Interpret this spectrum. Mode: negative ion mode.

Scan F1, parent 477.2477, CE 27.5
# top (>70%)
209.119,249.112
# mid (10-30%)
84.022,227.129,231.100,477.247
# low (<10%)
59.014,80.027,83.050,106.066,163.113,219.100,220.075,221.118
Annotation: Low-mass fragments fit 163.113 C11H15O-, 83.050 C5H7O-, 59.014 C2H3O2-. No confident formula. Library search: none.

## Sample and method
Organism listed for the study: Cycas revoluta
Instrument: Q Exactive
Data set: Reference metabolome of Cycas revoluta, several tissues, redundant spectra removed
